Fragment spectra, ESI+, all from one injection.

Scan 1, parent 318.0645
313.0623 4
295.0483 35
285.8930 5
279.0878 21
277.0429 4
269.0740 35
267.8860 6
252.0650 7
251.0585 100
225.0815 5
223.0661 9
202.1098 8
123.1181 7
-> Likely metal adduct ion. (p = 0.72). Observed at 146 s.

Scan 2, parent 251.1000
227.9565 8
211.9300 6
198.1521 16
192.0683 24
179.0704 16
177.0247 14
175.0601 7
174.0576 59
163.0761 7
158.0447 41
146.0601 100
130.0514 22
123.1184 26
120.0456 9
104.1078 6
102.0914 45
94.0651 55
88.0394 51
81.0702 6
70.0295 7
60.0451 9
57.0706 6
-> By mass alone: 104.1078 C5H14NO+, 94.0651 C6H8N+, 88.0394 C3H6NO2+, 81.0702 C6H9+, 70.0295 C3H4NO+, 60.0451 C2H6NO+, 57.0706 C4H9+. No confident formula. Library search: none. Observed at 118 s.

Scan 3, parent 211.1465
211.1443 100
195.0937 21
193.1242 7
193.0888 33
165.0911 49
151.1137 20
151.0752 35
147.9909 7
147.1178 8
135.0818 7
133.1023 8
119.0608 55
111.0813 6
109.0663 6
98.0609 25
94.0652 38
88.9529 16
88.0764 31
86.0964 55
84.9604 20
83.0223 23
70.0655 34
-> By mass alone: 147.1178 C11H15+, 111.0813 C7H11O+, 98.0609 C5H8NO+, 88.0764 C4H10NO+. No confident formula. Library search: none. Observed at 127 s.

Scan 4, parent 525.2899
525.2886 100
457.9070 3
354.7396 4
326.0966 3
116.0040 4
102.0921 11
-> Ion formula probably C22H46NaO12+. Another ion of the same compound would help confirm this. Observed at 140 s.

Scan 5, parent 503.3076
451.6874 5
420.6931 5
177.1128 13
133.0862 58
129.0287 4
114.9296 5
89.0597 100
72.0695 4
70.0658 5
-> Likely undecaethylene glycol, OCCOCCOCCOCCOCCOCCOCCOCCOCCOCCOCCO (C22H46O12, [M+H]+). Class: Organooxygen compounds. A better scan would help confirm this. (p = 0.89). Observed at 140 s.
Ranked candidates for C22H46O12 [M+H]+: undecaethylene glycol, OCCOCCOCCOCCOCCOCCOCCOCCOCCOCCOCCO 0.89; other 0.11
Peak formulas, by exact mass: 177.1128 C8H17O4+; 133.0862 C6H13O3+; 89.0597 C4H9O2+

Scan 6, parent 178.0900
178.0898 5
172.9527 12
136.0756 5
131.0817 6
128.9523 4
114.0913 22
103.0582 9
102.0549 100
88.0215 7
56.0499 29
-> [M+H]+ of C6H12N2O4; best candidate, uncertain: Ethylenediaminediacetic acid, O=C(O)CNCCNCC(=O)O. Class: Carboxylic acids and derivatives. What was isolated is the M+1 isotope of that ion. (p = 0.60). Observed at 33 s.

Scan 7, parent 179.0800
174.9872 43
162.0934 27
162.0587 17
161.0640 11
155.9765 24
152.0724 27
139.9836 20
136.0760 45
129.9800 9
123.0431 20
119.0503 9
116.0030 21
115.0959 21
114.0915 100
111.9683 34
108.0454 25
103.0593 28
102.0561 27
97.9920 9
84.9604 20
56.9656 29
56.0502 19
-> By mass alone: 136.0760 C8H10NO+, 56.0502 C3H6N+. Commonly read as 136.0760 (tyrosine immonium), though other structures fit. No confident formula. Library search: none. Observed at 32 s.

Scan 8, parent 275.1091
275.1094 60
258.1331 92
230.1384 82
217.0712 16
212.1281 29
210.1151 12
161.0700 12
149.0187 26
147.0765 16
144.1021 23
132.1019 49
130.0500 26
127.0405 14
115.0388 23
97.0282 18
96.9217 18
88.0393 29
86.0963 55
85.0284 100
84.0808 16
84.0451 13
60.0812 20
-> By mass alone: 85.0284 C4H5O2+, 60.0812 C3H10N+. Commonly read as 85.0284 (the acylcarnitine marker), though other structures fit. No confident formula. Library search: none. Observed at 24 s.

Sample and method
Sample origin: Homo sapiens
Mass spectrometer: Q Exactive
Preparation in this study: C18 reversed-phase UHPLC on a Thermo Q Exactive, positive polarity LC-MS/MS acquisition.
Sample: method: C18 RP-UHPLC, positive mode, Q Exactive; material: blood plasma
Project: ONR HumanStudy
